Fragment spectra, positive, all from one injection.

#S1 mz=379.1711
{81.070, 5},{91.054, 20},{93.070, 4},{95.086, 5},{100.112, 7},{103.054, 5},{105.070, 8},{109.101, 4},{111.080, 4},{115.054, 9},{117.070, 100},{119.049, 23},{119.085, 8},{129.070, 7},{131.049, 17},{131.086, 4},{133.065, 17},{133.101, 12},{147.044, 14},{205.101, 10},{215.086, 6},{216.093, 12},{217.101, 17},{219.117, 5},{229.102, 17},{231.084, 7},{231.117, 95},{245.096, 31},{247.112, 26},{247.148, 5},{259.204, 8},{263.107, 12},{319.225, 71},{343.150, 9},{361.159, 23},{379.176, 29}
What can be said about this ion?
Low-mass fragments fit 133.101 C10H13+, 129.070 C10H9+, 119.085 C9H11+, 117.070 C9H9+, 115.054 C9H7+, 105.070 C8H9+, 100.112 C6H14N+, 95.086 C7H11+, 91.054 C7H7+. Often a marker: 91.054 (benzyl or tropylium); isomers are possible. Formula: undetermined. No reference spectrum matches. Retention 320 s.

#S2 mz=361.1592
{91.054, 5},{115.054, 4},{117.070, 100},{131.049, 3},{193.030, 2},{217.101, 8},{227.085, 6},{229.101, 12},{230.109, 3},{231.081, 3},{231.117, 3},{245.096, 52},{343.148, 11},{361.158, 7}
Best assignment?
Ion formula probably C27H21O+. A better scan would help confirm this. (p = 0.71). Retention 314 s.
Annotated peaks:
  361.158 = C27H21O+ (precursor)
  343.148 = C27H19+ (loss of H2O)
  245.096 = C18H13O+ (loss of C9H8)
  229.101 = C18H13+ (loss of C9H8O)
  227.085 = C18H11+ (loss of C9H10O)
  217.101 = C17H13+ (loss of C10H8O)
  117.070 = C9H9+
  91.054 = C7H7+

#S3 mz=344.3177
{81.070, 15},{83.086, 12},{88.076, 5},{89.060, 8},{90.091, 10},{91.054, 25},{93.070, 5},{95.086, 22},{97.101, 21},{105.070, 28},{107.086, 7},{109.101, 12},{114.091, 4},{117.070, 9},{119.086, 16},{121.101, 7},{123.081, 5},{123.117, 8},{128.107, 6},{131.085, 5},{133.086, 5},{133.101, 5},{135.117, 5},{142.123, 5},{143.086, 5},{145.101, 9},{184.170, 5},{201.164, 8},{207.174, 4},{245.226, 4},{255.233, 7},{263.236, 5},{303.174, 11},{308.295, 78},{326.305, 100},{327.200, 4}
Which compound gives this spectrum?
Candidate ion formulas, none certain: C20H42NO3+ (score 0.80, explains 92%). Top candidate: [M+H]+ of C20H41NO3. Assuming C20H42NO3+: peaks explained: 326.305 C20H40NO2+, 308.295 C20H38NO+, 263.236 C18H31O+, 255.233 C16H31O2+, 245.226 C18H29+, 184.170 C11H22NO+, 145.101 C11H13+, 142.123 C8H16NO+, 135.117 C10H15+, 133.101 C10H13+, 131.085 C10H11+, 128.107 C7H14NO+, 123.117 C9H15+, 123.081 C8H11O+, 121.101 C9H13+, 119.086 C9H11+, 117.070 C9H9+, 114.091 C6H12NO+, 109.101 C8H13+, 107.086 C8H11+, 105.070 C8H9+, 97.101 C7H13+, 95.086 C7H11+, 93.070 C7H9+, 91.054 C7H7+, 90.091 C4H12NO+, 88.076 C4H10NO+, 83.086 C6H11+, 81.070 C6H9+. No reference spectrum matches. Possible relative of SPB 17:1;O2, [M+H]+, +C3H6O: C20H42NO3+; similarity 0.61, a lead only. Retention 307 s.

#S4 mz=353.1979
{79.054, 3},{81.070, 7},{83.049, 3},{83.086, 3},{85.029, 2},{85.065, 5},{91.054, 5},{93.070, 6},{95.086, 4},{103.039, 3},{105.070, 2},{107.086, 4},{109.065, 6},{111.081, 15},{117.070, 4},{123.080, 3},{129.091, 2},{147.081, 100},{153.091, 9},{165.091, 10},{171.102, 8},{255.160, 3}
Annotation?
Ion C19H29O6+, likely [M+H]+ of C19H28O6; structure open. (p = 0.88). Retention 321 s.
Annotated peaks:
  171.102 = C9H15O3+ (loss of C10H14O3)
  165.091 = C10H13O2+ (loss of C9H16O4)
  153.091 = C9H13O2+
  147.081 = C10H11O+
  111.081 = C7H11O+
  109.065 = C7H9O+
  93.070 = C7H9+
  91.054 = C7H7+
  85.065 = C5H9O+
  81.070 = C6H9+

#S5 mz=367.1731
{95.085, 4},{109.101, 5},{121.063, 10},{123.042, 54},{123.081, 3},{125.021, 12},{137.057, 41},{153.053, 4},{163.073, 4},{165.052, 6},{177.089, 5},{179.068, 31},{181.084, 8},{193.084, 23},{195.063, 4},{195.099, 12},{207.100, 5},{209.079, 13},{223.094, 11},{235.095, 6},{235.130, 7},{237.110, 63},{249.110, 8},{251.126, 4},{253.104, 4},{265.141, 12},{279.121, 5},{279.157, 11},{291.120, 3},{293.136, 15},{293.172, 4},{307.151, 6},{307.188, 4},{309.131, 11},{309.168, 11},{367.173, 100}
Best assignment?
Ion C17H28NaO7+, likely [M+Na]+ of C17H28O7; structure open. (p = 0.85). Retention 349 s.
Annotated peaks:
  367.173 = C17H28NaO7+ (precursor)
  309.168 = C15H26NaO5+ (loss of C2H2O2)
  309.131 = C14H22NaO6+ (loss of C3H6O)
  307.151 = C15H24NaO5+ (loss of C2H4O2)
  293.172 = C15H26NaO4+ (loss of C2H2O3)
  293.136 = C14H22NaO5+ (loss of C3H6O2)
  291.120 = C14H20NaO5+ (loss of C3H8O2)
  279.157 = C14H24NaO4+ (loss of C3H4O3)
  279.121 = C13H20NaO5+ (loss of C4H8O2)
  265.141 = C13H22NaO4+ (loss of C4H6O3)
  253.104 = C11H18NaO5+ (loss of C6H10O2)
  251.126 = C12H20NaO4+ (loss of C5H8O3)
  249.110 = C12H18NaO4+ (loss of C5H10O3)
  237.110 = C11H18NaO4+ (loss of C6H10O3)
  235.130 = C12H20NaO3+ (loss of C5H8O4)
  235.095 = C11H16NaO4+ (loss of C6H12O3)
  223.094 = C10H16NaO4+ (loss of C7H12O3)
  209.079 = C9H14NaO4+ (loss of C8H14O3)
  207.100 = C10H16NaO3+ (loss of C7H12O4)
  195.099 = C9H16NaO3+ (loss of C8H12O4)
  195.063 = C8H12NaO4+ (loss of C9H16O3)
  193.084 = C9H14NaO3+ (loss of C8H14O4)
  181.084 = C8H14NaO3+ (loss of C9H14O4)
  179.068 = C8H12NaO3+ (loss of C9H16O4)
  177.089 = C9H14NaO2+ (loss of C8H14O5)
  165.052 = C7H10NaO3+
  163.073 = C8H12NaO2+
  153.053 = C6H10NaO3+
  137.057 = C6H10NaO2+
  125.021 = C4H6NaO3+
  123.081 = C8H11O+
  123.042 = C5H8NaO2+
  121.063 = C6H10NaO+
  109.101 = C8H13+
  95.085 = C7H11+

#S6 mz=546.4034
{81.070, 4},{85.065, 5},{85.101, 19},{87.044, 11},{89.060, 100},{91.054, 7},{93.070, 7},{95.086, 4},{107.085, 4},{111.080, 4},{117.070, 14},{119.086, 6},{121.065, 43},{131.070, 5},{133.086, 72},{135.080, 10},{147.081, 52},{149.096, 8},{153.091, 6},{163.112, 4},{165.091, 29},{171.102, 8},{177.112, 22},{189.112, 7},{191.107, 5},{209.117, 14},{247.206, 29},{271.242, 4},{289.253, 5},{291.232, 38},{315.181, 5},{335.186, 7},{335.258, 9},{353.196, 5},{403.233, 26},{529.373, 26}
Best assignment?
Tentatively CCCCCCCCCc1ccc(OCCOCCOCCOCCOCCOCCOCCO)cc1 or a related isomer (C29H52O8, [M+NH4]+). Class: Benzene and substituted derivatives. (p = 0.52). Retention 326 s.
Possible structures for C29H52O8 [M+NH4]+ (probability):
  CCCCCCCCCc1ccc(OCCOCCOCCOCCOCCOCCOCCO)cc1: 0.22
  CCCCCCC(C)(C)c1ccc(OCCOCCOCCOCCOCCOCCOCCO)cc1: 0.18
  something else: 0.60
Annotated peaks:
  529.373 = C29H53O8+ (loss of NH3)
  403.233 = C20H35O8+ (loss of C9H21N)
  315.181 = C16H27O6+
  291.232 = C19H31O2+
  289.253 = C20H33O+
  247.206 = C17H27O+
  209.117 = C12H17O3+
  191.107 = C12H15O2+
  189.112 = C9H17O4+
  171.102 = C9H15O3+
  165.091 = C10H13O2+
  163.112 = C11H15O+
  153.091 = C9H13O2+
  149.096 = C10H13O+
  147.081 = C10H11O+
  135.080 = C9H11O+
  131.070 = C6H11O3+
  121.065 = C8H9O+
  119.086 = C9H11+
  117.070 = C9H9+
  111.080 = C7H11O+
  93.070 = C7H9+
  91.054 = C7H7+
  87.044 = C4H7O2+
  85.101 = C6H13+
  85.065 = C5H9O+

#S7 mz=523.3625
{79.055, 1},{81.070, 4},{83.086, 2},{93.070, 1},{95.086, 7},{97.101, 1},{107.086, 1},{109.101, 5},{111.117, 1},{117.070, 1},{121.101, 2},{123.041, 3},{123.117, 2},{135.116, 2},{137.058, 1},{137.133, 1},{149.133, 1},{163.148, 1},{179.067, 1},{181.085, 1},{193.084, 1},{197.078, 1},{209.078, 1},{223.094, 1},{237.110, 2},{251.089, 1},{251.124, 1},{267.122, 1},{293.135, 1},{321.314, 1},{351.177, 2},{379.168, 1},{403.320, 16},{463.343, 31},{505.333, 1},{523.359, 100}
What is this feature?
Mass differences fit C2H4O2 to 463.343. Low-mass fragments fit 135.116 C10H15+, 123.117 C9H15+, 121.101 C9H13+, 109.101 C8H13+, 95.086 C7H11+, 83.086 C6H11+, 81.070 C6H9+. Formula: undetermined. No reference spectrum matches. Retention 339 s.

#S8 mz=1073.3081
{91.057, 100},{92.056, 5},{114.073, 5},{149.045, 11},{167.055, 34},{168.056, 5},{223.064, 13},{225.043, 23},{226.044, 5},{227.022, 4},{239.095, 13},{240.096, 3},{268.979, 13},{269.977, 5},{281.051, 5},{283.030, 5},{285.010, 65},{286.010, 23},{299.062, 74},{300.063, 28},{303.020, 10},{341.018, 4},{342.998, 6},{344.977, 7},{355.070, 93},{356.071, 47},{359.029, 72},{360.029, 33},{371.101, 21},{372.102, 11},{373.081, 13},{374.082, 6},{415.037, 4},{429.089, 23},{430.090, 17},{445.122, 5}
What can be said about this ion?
Reads as siloxane background ion. (p = 0.95). Retention 346 s.

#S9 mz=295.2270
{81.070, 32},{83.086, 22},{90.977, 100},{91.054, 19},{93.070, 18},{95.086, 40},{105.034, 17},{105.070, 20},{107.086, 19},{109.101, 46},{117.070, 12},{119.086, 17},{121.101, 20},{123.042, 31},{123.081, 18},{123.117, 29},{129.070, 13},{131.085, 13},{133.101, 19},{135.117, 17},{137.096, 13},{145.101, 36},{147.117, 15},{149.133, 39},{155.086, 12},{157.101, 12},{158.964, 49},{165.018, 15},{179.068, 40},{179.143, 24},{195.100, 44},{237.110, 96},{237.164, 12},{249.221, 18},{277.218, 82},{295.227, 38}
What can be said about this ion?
Composition C18H31O3+; not identified further. (p = 1.00). Retention 308 s.
Annotated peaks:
  295.227 = C18H31O3+ (precursor)
  277.218 = C18H29O2+ (loss of H2O)
  249.221 = C17H29O+ (loss of CH2O2)
  179.143 = C12H19O+ (loss of C6H12O2)
  157.101 = C12H13+ (loss of C6H18O3)
  155.086 = C12H11+ (loss of C6H20O3)
  149.133 = C11H17+ (loss of C7H14O3)
  147.117 = C11H15+ (loss of C7H16O3)
  145.101 = C11H13+ (loss of C7H18O3)
  137.096 = C9H13O+ (loss of C9H18O2)
  135.117 = C10H15+ (loss of C8H16O3)
  133.101 = C10H13+ (loss of C8H18O3)
  131.085 = C10H11+ (loss of C8H20O3)
  129.070 = C10H9+ (loss of C8H22O3)
  123.117 = C9H15+ (loss of C9H16O3)
  123.081 = C8H11O+ (loss of C10H20O2)
  121.101 = C9H13+ (loss of C9H18O3)
  119.086 = C9H11+ (loss of C9H20O3)
  117.070 = C9H9+ (loss of C9H22O3)
  109.101 = C8H13+ (loss of C10H18O3)
  107.086 = C8H11+ (loss of C10H20O3)
  105.070 = C8H9+ (loss of C10H22O3)
  105.034 = C7H5O+ (loss of C11H26O2)
  95.086 = C7H11+
  93.070 = C7H9+
  91.054 = C7H7+
  83.086 = C6H11+
  81.070 = C6H9+

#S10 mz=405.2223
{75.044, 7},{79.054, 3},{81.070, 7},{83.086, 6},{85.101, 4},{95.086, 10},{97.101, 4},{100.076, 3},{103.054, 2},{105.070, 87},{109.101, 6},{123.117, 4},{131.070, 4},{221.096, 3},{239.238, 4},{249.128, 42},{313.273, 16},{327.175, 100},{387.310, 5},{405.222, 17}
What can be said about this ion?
Ion formula probably C30H29O+. (p = 0.67). Retention 333 s.
Annotated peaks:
  405.222 = C30H29O+ (precursor)
  327.175 = C24H23O+ (loss of C6H6)
  249.128 = C18H17O+ (loss of C12H12)
  109.101 = C8H13+
  105.070 = C8H9+
  95.086 = C7H11+
  83.086 = C6H11+
  81.070 = C6H9+

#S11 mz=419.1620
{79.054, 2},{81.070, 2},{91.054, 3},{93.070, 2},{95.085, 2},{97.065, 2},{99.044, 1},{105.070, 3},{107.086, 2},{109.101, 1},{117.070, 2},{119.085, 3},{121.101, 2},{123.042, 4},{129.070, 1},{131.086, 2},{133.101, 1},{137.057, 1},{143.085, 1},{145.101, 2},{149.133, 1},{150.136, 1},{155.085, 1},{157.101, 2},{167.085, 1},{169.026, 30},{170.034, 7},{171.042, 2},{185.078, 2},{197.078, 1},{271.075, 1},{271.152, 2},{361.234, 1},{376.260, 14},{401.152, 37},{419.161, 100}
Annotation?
Mass differences fit H2O to 401.152. Low-mass fragments fit 119.085 C9H11+, 117.070 C9H9+, 107.086 C8H11+, 105.070 C8H9+, 95.085 C7H11+, 93.070 C7H9+, 91.054 C7H7+, 81.070 C6H9+, 79.054 C6H7+. Formula: undetermined. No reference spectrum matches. Retention 306 s.

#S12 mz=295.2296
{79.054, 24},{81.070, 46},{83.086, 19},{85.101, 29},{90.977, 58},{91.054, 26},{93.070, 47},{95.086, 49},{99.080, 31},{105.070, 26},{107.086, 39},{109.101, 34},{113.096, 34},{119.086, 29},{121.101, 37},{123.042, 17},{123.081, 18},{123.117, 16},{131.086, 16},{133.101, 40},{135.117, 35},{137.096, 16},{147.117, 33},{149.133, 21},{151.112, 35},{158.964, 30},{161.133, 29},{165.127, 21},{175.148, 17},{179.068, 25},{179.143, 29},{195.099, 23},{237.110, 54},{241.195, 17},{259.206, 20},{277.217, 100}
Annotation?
Low-mass fragments fit 95.086 C7H11+, 93.070 C7H9+, 91.054 C7H7+, 85.101 C6H13+, 83.086 C6H11+, 81.070 C6H9+, 79.054 C6H7+. Often a marker: 91.054 (benzyl or tropylium); isomers are possible. Formula: undetermined. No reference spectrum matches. Retention 317 s.

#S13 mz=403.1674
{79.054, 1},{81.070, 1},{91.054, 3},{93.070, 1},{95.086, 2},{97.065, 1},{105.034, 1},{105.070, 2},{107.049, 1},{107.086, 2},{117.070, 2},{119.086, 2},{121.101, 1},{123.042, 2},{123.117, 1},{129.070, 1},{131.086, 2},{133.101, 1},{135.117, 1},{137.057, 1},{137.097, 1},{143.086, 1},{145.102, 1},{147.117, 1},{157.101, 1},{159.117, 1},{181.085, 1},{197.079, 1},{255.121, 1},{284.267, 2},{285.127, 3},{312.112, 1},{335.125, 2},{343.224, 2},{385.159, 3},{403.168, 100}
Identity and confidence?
Low-mass fragments fit 159.117 C12H15+, 157.101 C12H13+, 147.117 C11H15+, 145.102 C11H13+, 143.086 C11H11+, 137.097 C9H13O+, 135.117 C10H15+, 133.101 C10H13+, 131.086 C10H11+, 129.070 C10H9+, 123.117 C9H15+, 121.101 C9H13+, 119.086 C9H11+, 117.070 C9H9+, 107.086 C8H11+, 107.049 C7H7O+, 105.070 C8H9+, 97.065 C6H9O+, 95.086 C7H11+, 93.070 C7H9+, 91.054 C7H7+, 81.070 C6H9+, 79.054 C6H7+. Often a marker: 91.054 (benzyl or tropylium); isomers are possible. Candidate ion formulas, none certain: C29H23O2+ (score 0.50, explains 75%). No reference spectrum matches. Retention 320 s.

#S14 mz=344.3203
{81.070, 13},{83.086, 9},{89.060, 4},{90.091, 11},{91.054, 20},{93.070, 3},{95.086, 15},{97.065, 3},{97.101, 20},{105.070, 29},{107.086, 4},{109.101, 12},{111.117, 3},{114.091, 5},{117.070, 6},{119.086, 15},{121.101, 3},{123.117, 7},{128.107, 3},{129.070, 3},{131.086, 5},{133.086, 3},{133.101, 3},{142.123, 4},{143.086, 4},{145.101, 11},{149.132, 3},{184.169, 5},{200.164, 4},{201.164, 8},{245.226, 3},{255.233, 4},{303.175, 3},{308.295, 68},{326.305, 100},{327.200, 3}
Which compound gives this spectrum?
Low-mass fragments fit 123.117 C9H15+, 119.086 C9H11+, 117.070 C9H9+, 109.101 C8H13+, 105.070 C8H9+, 97.101 C7H13+, 95.086 C7H11+, 91.054 C7H7+, 90.091 C4H12NO+, 83.086 C6H11+, 81.070 C6H9+. Often a marker: 91.054 (benzyl or tropylium); isomers are possible. Formula: undetermined. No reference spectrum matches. Retention 306 s.

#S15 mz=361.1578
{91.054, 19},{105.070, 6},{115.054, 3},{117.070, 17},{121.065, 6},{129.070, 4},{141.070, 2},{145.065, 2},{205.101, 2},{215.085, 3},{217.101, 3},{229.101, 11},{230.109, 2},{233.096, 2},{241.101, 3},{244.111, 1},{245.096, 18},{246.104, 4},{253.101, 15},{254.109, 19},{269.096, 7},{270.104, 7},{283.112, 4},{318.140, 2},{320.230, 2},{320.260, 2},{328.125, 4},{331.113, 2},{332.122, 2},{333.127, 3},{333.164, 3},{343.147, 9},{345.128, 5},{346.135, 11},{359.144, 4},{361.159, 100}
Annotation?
Mass differences fit H2O to 343.147, CO to 333.164, C2H4 to 333.127, C6H6 to 283.112. Candidate ion formulas, none certain: C27H21O+ (score 0.53, explains 100%); C19H25N2O3S+ (score 0.47, explains 100%). Assuming C27H21O+: fragments: 345.128 C26H17O+, 343.147 C27H19+, 333.164 C26H21+, 333.127 C25H17O+, 331.113 C25H15O+, 283.112 C21H15O+, 269.096 C20H13O+, 253.101 C20H13+, 245.096 C18H13O+, 241.101 C19H13+, 233.096 C17H13O+, 229.101 C18H13+, 217.101 C17H13+, 215.085 C17H11+, 205.101 C16H13+, 145.065 C10H9O+, 141.070 C11H9+, 129.070 C10H9+, 121.065 C8H9O+, 117.070 C9H9+, 115.054 C9H7+, 105.070 C8H9+, 91.054 C7H7+. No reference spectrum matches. Retention 323 s.

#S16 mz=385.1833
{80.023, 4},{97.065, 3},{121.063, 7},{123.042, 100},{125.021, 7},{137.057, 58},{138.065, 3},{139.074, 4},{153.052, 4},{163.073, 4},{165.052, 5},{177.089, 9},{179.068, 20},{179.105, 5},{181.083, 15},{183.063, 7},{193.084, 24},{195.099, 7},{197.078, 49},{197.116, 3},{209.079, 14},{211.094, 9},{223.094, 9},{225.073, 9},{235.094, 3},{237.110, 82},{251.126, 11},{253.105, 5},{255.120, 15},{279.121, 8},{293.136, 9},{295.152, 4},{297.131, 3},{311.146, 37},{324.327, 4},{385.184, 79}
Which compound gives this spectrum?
Ion formula probably C17H30NaO8+. (p = 0.62). Retention 347 s.
Annotated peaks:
  385.184 = C17H30NaO8+ (precursor)
  311.146 = C14H24NaO6+ (loss of C3H6O2)
  293.136 = C14H22NaO5+ (loss of C3H8O3)
  279.121 = C13H20NaO5+ (loss of C4H10O3)
  255.120 = C11H20NaO5+ (loss of C6H10O3)
  253.105 = C11H18NaO5+ (loss of C6H12O3)
  251.126 = C12H20NaO4+ (loss of C5H10O4)
  237.110 = C11H18NaO4+ (loss of C6H12O4)
  225.073 = C9H14NaO5+ (loss of C8H16O3)
  223.094 = C10H16NaO4+ (loss of C7H14O4)
  211.094 = C9H16NaO4+ (loss of C8H14O4)
  209.079 = C9H14NaO4+ (loss of C8H16O4)
  197.078 = C8H14NaO4+ (loss of C9H16O4)
  195.099 = C9H16NaO3+ (loss of C8H14O5)
  193.084 = C9H14NaO3+ (loss of C8H16O5)
  183.063 = C7H12NaO4+
  181.083 = C8H14NaO3+
  179.105 = C9H16NaO2+
  179.068 = C8H12NaO3+
  177.089 = C9H14NaO2+
  165.052 = C7H10NaO3+
  163.073 = C8H12NaO2+
  137.057 = C6H10NaO2+
  125.021 = C4H6NaO3+
  123.042 = C5H8NaO2+
  121.063 = C6H10NaO+

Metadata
Organism or sample type: Marinobacter
Instrument: Q Exactive
Preparation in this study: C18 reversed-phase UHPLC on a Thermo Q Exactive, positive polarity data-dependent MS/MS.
Study design: Small molecules were examined in the inhibitory zone of Marinobacter cultures. Cultures appear to be grown with and without 3 mM iron, with A and B series replicates, and compared by LC-MS/MS.
Dataset: Bacterial inhibitory zone exp 20190118
